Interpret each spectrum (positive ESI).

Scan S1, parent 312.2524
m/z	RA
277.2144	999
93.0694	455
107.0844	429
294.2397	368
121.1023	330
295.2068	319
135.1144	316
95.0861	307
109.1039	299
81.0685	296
Tentative composition C18H34NO3+. Retention time: 295 s.
Fragment ions: 81.0685 C6H9+ | 93.0694 C7H9+ | 95.0861 C7H11+ | 107.0844 C8H11+ | 121.1023 C9H13+ | 277.2144 C18H29O2+ loss of H2O + NH3

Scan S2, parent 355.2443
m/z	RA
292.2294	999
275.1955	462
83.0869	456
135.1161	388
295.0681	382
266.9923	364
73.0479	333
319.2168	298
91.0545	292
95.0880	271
Fragments with one fitting formula: 91.0545 C7H7+, 83.0869 C6H11+. Formula: undetermined. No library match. Retention time: 295 s.

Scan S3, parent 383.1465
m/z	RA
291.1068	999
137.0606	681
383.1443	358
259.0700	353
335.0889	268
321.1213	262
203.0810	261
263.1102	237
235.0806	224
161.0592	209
The ion is C22H23O6+. This scan alone may not settle the call. Some main peaks are unassigned, so the spectrum may be mixed. Retention time: 296 s.

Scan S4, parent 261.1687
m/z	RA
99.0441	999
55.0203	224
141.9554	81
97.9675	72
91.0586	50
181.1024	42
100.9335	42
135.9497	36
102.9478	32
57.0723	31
Tentatively 2-[2-(2-butoxyethoxy)ethoxy]ethyl prop-2-enoate, C=CC(=O)OCCOCCOCCOCCCC (C13H24O5, [M+H]+). This scan alone may not settle the call. Retention time: 297 s.
Fragment ions: 99.0441 C5H7O2+
Possible structures for C13H24O5 [M+H]+ (probability): 2-[2-(2-butoxyethoxy)ethoxy]ethyl prop-2-enoate, C=CC(=O)OCCOCCOCCOCCCC (0.56) | something else (0.44)

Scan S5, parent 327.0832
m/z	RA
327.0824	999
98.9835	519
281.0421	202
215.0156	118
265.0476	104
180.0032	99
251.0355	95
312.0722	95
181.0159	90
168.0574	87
Losses from the precursor: C2H6O to 281.0421. Formula: undetermined. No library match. Retention time: 299 s.

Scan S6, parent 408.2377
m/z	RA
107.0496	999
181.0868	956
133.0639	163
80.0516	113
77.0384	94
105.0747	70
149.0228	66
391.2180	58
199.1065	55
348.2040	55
Tentative composition C22H34NO6+. Retention time: 299 s.
Fragment ions: 77.0384 C6H5+ | 107.0496 C7H7O+ | 133.0639 C9H9O+ | 149.0228 C8H5O3+ | 181.0868 C10H13O3+

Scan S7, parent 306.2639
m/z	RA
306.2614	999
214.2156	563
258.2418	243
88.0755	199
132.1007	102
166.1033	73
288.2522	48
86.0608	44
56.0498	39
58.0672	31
Tentative composition C16H36NO4+. Retention time: 300 s.
Fragment ions: 56.0498 C3H6N+ | 86.0608 C4H8NO+ | 88.0755 C4H10NO+ | 132.1007 C6H14NO2+ | 214.2156 C13H28NO+ loss of C3H8O3 | 258.2418 C15H32NO2+ loss of CH4O2 | 288.2522 C16H34NO3+ loss of H2O | 306.2614 precursor
Possible structures for C16H35NO4 [M+H]+ (probability): 3-[decyl(2,3-dihydroxypropyl)amino]propane-1,2-diol, CCCCCCCCCCN(CC(O)CO)CC(O)CO (0.09) | CCCCCCCCCC[N+]([O-])(CCO)CCOCCO (in silico) (0.06) | something else (0.85)

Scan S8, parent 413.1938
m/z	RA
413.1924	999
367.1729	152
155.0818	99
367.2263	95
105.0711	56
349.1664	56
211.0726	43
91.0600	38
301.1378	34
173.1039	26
Tentative composition C22H30NaO6+. Retention time: 301 s.

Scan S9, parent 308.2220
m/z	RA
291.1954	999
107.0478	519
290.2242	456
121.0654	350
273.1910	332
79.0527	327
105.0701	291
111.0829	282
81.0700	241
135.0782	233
Tentative composition C18H30NO3+. Retention time: 305 s.
Fragment ions: 81.0700 C6H9+ | 105.0701 C8H9+ | 107.0478 C7H7O+ | 121.0654 C8H9O+ | 291.1954 C18H27O3+ loss of NH3

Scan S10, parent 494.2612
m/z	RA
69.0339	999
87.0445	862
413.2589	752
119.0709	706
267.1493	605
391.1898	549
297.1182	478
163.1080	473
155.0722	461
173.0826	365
Tentative composition C22H40NO11+. This scan alone may not settle the call. Retention time: 305 s.
Fragment ions: 69.0339 C4H5O+ | 87.0445 C4H7O2+ | 119.0709 C5H11O3+ | 173.0826 C8H13O4+ | 297.1182 C11H21O9+

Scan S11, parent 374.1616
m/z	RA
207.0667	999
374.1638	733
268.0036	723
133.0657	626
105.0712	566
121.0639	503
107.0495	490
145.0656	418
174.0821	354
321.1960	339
C20H24NO6+; most likely C20H23NO6 as [M+H]+. No structure assigned. This scan alone may not settle the call. Retention time: 306 s.
Fragment ions: 105.0712 C8H9+ | 107.0495 C7H7O+ | 121.0639 C8H9O+ | 133.0657 C9H9O+ | 145.0656 C10H9O+ | 207.0667 C11H11O4+ | 374.1638 precursor

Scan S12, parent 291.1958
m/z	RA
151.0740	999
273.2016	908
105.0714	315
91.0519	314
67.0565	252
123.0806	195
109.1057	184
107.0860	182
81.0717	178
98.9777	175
C18H27O3+; most likely C18H26O3 as [M+H]+. No structure assigned. Some main peaks are unassigned, so the spectrum may be mixed. Retention time: 306 s.

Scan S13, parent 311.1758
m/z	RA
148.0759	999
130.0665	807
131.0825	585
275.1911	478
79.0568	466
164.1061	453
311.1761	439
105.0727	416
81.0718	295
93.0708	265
C19H23N2O2+; most likely C19H22N2O2 as [M+H]+. No structure assigned. Retention time: 307 s.
Fragment ions: 93.0708 C7H9+ | 130.0665 C9H8N+ | 131.0825 C5H11N2O2+ | 148.0759 C9H10NO+ | 164.1061 C10H14NO+ | 311.1761 precursor

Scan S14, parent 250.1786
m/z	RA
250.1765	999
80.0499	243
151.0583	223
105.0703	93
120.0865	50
C13H25NNaO2+; most likely C13H25NO2 as [M+Na]+. No structure assigned. Another ion of the same compound would help confirm this. Retention time: 307 s.
Fragment ions: 80.0499 C5H6N+ | 105.0703 C8H9+ | 250.1765 precursor

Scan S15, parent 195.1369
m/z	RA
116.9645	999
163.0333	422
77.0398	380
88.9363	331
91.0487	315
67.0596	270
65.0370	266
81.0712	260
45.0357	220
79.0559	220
Formula: undetermined. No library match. Retention time: 309 s.

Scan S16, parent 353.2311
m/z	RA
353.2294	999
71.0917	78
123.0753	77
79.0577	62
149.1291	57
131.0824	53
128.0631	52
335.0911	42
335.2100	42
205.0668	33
Tentative composition C20H33O5+. This scan alone may not settle the call. Retention time: 309 s.

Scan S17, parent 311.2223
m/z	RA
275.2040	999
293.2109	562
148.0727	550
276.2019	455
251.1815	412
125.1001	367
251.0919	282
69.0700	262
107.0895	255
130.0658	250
The ion is C18H31O4+. Some main peaks are unassigned, so the spectrum may be mixed. Retention time: 310 s.

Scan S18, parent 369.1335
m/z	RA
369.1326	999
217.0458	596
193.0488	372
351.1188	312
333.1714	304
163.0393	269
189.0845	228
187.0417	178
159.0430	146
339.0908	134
The ion is C21H21O6+. This scan alone may not settle the call. Retention time: 312 s.

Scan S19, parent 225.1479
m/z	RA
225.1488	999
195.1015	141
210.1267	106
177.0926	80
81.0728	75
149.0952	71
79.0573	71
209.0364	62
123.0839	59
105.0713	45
C13H21O3+; most likely C13H20O3 as [M+H]+. No structure assigned. This scan alone may not settle the call. Retention time: 314 s.
Fragment ions: 105.0713 C8H9+ | 149.0952 C10H13O+ loss of C3H8O2 | 177.0926 C11H13O2+ loss of C2H8O | 195.1015 C11H15O3+ loss of C2H6 | 225.1488 precursor

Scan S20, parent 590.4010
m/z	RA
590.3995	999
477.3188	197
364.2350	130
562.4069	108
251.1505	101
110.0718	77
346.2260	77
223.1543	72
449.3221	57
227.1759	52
C30H52N7O5+; most likely C30H51N7O5 as [M+H]+. No structure assigned. Retention time: 314 s.
Fragment ions: 110.0718 C5H8N3+ | 227.1759 C12H23N2O2+ | 251.1505 C12H19N4O2+ | 346.2260 C18H28N5O2+ | 364.2350 C18H30N5O3+ | 449.3221 C23H41N6O3+ | 562.4069 C29H52N7O4+ loss of CO | 590.3995 precursor

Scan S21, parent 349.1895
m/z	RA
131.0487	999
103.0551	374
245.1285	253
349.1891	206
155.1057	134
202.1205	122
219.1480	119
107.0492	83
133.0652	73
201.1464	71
Tentatively O=C(C=Cc1ccccc1)NCCCCNC(=O)C=Cc1ccccc1 (C22H24N2O2, [M+H]+). Retention time: 315 s.
Fragment ions: 103.0551 C8H7+ | 107.0492 C7H7O+ | 131.0487 C9H7O+ | 133.0652 C9H9O+ | 155.1057 C9H15O2+ | 219.1480 C13H19N2O+ | 245.1285 C14H17N2O2+ | 349.1891 precursor
Possible structures for C22H24N2O2 [M+H]+ (probability): O=C(C=Cc1ccccc1)NCCCCNC(=O)C=Cc1ccccc1 (0.59) | 2-ethenyl-N-[4-[(2-ethenylbenzoyl)amino]butyl]benzamide, C=Cc1ccccc1C(=O)NCCCCNC(=O)c1ccccc1C=C (0.03) | something else (0.38)

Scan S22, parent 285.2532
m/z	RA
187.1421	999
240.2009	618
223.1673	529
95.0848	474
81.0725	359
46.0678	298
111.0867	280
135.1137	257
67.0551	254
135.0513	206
Tentative composition C16H33N2O2+. Some main peaks are unassigned, so the spectrum may be mixed. Retention time: 316 s.

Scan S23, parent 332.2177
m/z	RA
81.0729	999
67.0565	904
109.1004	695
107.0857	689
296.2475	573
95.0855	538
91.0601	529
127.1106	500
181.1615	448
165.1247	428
The ion is C18H31NNaO3+. Another ion of the same compound would help confirm this. Retention time: 316 s.

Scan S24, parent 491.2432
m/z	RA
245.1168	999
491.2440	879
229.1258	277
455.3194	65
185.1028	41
C30H35O6+; most likely C30H34O6 as [M+H]+. No structure assigned. This scan alone may not settle the call. Retention time: 317 s.
Fragment ions: 245.1168 C15H17O3+ | 491.2440 precursor

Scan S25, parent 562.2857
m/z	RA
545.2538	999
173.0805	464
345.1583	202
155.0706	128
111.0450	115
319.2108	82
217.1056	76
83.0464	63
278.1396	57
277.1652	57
Tentative composition C26H44NO12+. Retention time: 317 s.

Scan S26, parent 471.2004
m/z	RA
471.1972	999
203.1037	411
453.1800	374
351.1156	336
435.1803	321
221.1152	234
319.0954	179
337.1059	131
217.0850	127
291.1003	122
Tentative composition C26H31O8+. This scan alone may not settle the call. Retention time: 318 s.

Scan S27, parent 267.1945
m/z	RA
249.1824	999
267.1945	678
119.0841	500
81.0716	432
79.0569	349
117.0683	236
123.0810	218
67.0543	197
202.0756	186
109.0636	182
Tentative composition C16H27O3+. Retention time: 319 s.

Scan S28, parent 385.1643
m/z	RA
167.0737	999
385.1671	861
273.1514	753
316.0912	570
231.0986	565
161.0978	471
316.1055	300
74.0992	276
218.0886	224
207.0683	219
Tentative composition C22H25O6+. Another ion of the same compound would help confirm this. Retention time: 320 s.

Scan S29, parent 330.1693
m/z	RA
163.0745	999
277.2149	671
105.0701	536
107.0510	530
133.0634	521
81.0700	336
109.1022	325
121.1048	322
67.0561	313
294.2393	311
Tentative composition C19H24NO4+. Retention time: 322 s.

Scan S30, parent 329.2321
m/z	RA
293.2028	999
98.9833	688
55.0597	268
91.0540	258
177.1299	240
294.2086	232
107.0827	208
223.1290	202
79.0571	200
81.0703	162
Fragments with one fitting formula: 81.0703 C6H9+. Formula: undetermined. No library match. Retention time: 324 s.

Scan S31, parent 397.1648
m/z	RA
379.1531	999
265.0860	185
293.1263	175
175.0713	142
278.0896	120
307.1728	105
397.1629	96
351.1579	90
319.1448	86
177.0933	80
Losses from the precursor: H2O to 379.1531. Candidate ion formulas, none certain: C15H29N2O8S+ 0.23. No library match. Retention time: 324 s.

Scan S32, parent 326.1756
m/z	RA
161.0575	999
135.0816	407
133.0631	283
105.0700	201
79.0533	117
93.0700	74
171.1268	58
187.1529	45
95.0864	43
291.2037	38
Tentative composition C20H24NO3+. Some main peaks are unassigned, so the spectrum may be mixed. Retention time: 324 s.

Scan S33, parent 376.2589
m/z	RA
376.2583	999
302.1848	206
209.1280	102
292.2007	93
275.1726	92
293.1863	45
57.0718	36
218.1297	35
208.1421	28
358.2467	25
Tentatively CC(C)(C)C(=O)Nc1cc(NC(=O)C(C)(C)C)cc(NC(=O)C(C)(C)C)c1 (C21H33N3O3, [M+H]+). Retention time: 325 s.
Fragment ions: 209.1280 C11H17N2O2+ | 218.1297 C12H16N3O+ | 292.2007 C16H26N3O2+ loss of C5H8O | 293.1863 C16H25N2O3+ loss of C5H9N | 302.1848 C17H24N3O2+ loss of C4H10O | 358.2467 C21H32N3O2+ loss of H2O | 376.2583 precursor
Possible structures for C21H33N3O3 [M+H]+ (probability): CC(C)(C)C(=O)Nc1cc(NC(=O)C(C)(C)C)cc(NC(=O)C(C)(C)C)c1 (0.70) | something else (0.30)

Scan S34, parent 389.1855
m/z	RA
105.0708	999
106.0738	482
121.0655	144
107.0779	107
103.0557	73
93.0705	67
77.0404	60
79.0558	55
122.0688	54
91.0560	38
Fragments with one fitting formula: 105.0708 C8H9+, 93.0705 C7H9+, 79.0558 C6H7+. Formula: undetermined. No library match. Retention time: 326 s.

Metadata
Source given for the study: unidentified soil organisms
MS platform: TripleTOF 5600
Material: soil
Method: positive mode, TripleTOF 5600
Dataset: Nitrogen deposition soil samples
Keywords: untargeted soil metabolomics
MassIVE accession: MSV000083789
